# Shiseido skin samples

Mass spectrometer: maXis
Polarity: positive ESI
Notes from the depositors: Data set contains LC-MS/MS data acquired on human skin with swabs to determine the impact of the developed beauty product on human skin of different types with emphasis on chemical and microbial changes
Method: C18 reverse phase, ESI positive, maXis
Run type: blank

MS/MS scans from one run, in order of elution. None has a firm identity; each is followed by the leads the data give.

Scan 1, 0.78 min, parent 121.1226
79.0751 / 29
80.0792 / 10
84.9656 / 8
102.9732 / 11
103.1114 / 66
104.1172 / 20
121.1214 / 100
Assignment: Mass differences fit H2O to 103.1114, C3H6 to 79.0751. Small ions: 103.1114 C6H15O+. No confident formula. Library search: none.

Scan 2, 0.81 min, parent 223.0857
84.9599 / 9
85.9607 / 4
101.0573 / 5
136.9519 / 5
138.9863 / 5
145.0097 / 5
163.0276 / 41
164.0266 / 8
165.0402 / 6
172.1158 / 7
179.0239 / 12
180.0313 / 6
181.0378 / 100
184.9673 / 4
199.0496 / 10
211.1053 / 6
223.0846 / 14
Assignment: Reads as metal adduct ion. This scan alone may not settle the call.

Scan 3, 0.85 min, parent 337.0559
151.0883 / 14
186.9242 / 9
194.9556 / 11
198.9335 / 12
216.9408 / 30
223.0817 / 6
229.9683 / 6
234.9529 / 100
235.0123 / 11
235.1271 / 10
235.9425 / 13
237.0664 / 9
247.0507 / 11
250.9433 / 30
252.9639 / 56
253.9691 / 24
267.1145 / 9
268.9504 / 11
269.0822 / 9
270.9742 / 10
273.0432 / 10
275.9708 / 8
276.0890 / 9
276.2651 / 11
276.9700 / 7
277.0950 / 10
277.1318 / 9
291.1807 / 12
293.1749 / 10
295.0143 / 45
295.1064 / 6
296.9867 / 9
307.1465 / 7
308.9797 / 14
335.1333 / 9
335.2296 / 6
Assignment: Reads as inorganic or metal-containing ion. This scan alone may not settle the call.

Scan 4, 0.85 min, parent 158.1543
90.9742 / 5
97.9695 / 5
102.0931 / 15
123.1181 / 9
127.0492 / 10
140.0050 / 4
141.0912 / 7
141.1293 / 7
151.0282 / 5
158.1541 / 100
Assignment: Best ion formula, uncertain: C9H20NO+.

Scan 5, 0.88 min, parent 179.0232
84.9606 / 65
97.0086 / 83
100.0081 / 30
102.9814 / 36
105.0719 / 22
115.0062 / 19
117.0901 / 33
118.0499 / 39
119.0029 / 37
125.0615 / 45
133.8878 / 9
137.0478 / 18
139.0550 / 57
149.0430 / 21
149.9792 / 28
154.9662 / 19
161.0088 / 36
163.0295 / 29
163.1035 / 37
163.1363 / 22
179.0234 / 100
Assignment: Mass differences fit C2H4O2 to 119.0029, CH2O2 + H2O to 115.0062. No confident formula. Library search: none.

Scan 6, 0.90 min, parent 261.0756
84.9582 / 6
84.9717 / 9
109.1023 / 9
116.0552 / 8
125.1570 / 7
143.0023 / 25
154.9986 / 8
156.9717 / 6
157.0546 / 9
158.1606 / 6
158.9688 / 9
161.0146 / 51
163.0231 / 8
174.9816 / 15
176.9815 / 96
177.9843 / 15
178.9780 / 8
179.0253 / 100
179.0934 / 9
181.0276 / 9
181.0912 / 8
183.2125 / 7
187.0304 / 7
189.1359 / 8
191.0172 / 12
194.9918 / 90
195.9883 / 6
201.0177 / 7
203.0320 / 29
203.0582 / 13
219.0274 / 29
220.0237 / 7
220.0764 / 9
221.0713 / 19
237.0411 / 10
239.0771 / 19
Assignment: Reads as metal adduct ion.

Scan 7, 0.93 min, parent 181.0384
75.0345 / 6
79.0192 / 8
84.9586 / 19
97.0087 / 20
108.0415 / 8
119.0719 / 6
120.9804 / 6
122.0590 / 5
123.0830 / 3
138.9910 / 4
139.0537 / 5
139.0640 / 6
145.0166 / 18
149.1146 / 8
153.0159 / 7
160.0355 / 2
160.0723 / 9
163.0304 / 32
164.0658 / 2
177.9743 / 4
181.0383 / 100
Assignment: Likely calcium adduct ion: CaC5H12NO2Na+. This scan alone may not settle the call.

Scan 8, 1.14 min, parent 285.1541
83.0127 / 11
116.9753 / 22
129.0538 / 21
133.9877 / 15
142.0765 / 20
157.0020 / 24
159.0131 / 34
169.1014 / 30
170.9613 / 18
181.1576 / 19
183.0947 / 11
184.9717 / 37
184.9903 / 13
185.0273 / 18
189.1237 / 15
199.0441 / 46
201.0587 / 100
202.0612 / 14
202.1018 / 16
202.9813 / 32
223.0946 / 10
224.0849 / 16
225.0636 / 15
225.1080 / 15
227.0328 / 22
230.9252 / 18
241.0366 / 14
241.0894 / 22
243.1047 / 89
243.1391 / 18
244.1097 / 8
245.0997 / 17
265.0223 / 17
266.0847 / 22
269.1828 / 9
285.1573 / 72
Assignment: Ranked ion formulas (unconfirmed): C15H25O3S+ 0.19. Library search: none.

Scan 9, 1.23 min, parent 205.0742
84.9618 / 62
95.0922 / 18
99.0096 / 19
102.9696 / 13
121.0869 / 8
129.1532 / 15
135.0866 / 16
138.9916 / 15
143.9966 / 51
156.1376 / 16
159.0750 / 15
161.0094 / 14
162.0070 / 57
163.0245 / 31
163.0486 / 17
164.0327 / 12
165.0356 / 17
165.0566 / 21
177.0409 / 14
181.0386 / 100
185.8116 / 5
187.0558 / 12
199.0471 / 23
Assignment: Reads as metal adduct ion. This scan alone may not settle the call.

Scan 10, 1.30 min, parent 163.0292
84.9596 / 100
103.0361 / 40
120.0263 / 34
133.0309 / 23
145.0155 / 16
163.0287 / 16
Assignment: Reads as inorganic or metal-containing ion. This scan alone may not settle the call.

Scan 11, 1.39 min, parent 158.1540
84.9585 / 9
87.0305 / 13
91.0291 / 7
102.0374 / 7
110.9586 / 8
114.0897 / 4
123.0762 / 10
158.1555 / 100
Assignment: Best ion formula, uncertain: C9H20NO+.

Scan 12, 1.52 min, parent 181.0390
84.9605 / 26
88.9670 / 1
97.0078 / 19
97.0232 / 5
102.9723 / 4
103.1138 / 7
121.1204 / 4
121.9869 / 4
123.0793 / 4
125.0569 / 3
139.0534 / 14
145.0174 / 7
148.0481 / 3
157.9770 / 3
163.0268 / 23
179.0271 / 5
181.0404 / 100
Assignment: Likely calcium adduct ion: CaC5H12NO2Na+.

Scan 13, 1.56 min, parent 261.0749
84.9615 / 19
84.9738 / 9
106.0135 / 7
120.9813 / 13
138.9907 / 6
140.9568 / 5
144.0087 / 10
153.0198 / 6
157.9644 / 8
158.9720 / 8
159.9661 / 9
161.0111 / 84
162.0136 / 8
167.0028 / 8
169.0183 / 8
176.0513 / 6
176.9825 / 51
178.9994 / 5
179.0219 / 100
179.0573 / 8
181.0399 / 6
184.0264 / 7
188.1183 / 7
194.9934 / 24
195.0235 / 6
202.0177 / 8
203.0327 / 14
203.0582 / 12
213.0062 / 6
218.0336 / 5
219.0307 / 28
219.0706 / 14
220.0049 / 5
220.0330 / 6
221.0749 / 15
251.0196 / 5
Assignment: Reads as metal adduct ion.

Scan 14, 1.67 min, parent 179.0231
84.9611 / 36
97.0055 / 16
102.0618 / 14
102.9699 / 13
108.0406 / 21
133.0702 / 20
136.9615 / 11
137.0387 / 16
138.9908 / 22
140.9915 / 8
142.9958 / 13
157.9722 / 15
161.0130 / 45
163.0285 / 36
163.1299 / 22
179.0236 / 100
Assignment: Reads as metal adduct ion. This scan alone may not settle the call.

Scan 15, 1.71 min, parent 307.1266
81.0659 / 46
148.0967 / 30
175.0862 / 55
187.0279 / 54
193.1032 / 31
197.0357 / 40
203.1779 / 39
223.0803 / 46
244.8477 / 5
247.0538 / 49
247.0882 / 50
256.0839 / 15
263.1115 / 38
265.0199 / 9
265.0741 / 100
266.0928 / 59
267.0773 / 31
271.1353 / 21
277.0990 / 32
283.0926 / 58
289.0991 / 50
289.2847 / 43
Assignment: Mass differences fit C5H8O4 to 175.0862. Small ions: 148.0967 C6H14NO3+. No confident formula. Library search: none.

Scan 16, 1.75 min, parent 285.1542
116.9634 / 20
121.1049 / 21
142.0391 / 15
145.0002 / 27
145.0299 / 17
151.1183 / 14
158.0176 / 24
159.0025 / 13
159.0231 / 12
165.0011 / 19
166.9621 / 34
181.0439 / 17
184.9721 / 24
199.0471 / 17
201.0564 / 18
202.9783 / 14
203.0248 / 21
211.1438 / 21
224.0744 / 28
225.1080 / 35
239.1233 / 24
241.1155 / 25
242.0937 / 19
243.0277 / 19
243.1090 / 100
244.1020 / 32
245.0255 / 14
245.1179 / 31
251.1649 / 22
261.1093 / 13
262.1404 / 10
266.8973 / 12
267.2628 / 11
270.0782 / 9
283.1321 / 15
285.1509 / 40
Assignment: Mass differences fit H2S to 251.1649, C3H6 to 243.1090. No confident formula. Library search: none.
